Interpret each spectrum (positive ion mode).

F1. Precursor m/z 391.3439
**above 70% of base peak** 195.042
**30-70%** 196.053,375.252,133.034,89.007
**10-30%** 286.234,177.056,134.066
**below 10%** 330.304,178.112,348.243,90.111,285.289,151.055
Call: Composition C22H47O5+; not identified further. A better scan would help confirm this. Retention time: 574 s.

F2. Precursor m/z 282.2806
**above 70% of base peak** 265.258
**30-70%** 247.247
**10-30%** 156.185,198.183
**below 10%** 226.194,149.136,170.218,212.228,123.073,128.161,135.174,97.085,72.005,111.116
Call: Composition C18H36NO+; not identified further. Retention time: 580 s.

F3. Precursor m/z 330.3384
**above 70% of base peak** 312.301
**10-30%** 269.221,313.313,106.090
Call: Composition C20H44NO2+; not identified further. Retention time: 586 s.

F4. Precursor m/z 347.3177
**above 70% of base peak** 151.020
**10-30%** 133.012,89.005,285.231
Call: Composition C20H43O4+; not identified further. A better scan would help confirm this. Some main peaks are unassigned, so the spectrum may be mixed. Retention time: 589 s.

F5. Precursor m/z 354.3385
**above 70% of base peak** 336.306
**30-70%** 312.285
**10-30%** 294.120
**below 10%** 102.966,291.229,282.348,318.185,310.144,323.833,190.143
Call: Ion formula probably C22H44NO2+. Some main peaks are unassigned, so the spectrum may be mixed. Retention time: 584 s.

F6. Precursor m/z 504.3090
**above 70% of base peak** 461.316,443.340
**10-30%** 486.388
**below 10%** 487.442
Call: Ion formula probably C23H48NNaO7P+. A better scan would help confirm this. Some main peaks are unassigned, so the spectrum may be mixed. Retention time: 577 s.

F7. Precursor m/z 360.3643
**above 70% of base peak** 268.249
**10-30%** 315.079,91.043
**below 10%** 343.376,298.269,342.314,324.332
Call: Ion formula probably C25H46N+. A better scan would help confirm this. Some main peaks are unassigned, so the spectrum may be mixed. Retention time: 568 s.

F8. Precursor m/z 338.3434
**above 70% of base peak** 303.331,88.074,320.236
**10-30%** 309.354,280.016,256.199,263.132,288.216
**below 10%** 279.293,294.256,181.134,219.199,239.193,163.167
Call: Ion formula probably C22H44NO+. A better scan would help confirm this. Some main peaks are unassigned, so the spectrum may be mixed. Retention time: 580 s.

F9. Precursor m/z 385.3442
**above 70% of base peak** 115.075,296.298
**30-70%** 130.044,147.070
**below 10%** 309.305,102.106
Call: Composition C22H45N2O3+; not identified further. A better scan would help confirm this. Some main peaks are unassigned, so the spectrum may be mixed. Retention time: 583 s.

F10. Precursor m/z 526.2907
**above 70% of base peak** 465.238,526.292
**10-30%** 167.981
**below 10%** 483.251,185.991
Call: Formula candidates: C27H41N3NaO6+ (76% of fragment height). Retention time: 579 s.

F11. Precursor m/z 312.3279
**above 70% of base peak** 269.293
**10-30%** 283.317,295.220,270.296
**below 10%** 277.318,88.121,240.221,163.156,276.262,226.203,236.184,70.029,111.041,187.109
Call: Ion formula probably C20H42NO+. A better scan would help confirm this. Some main peaks are unassigned, so the spectrum may be mixed. Retention time: 592 s.

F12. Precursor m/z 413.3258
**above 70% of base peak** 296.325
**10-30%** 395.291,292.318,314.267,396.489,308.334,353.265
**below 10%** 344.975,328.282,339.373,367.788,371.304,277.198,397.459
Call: Composition C22H46NaO5+; not identified further. Another ion of the same compound would help confirm this. Some main peaks are unassigned, so the spectrum may be mixed. Retention time: 572 s.

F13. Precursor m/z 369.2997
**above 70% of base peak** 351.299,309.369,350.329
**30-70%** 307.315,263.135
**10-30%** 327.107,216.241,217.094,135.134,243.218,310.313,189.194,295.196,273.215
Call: Composition C20H42NaO4+; not identified further. Another ion of the same compound would help confirm this. Some main peaks are unassigned, so the spectrum may be mixed. Retention time: 589 s.

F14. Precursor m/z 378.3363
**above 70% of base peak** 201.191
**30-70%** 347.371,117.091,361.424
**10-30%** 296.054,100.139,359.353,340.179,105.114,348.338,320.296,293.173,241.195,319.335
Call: Composition C22H45NNaO2+; not identified further. Another ion of the same compound would help confirm this. Some main peaks are unassigned, so the spectrum may be mixed. Retention time: 591 s.

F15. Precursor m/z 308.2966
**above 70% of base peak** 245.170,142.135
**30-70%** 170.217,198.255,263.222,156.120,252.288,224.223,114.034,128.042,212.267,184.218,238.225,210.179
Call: Ion formula probably C20H38NO+. A better scan would help confirm this. Some main peaks are unassigned, so the spectrum may be mixed. Retention time: 591 s.

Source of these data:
Species: Homo sapiens
MS platform: LTQ Orbitrap Velos
Study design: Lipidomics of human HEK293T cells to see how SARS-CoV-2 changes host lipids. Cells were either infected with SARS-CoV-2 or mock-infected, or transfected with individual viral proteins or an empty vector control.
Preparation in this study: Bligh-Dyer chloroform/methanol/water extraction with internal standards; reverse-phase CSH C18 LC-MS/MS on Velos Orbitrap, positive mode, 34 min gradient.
Time: 48 h
Material: cells
Strain: HEK293T
Dataset: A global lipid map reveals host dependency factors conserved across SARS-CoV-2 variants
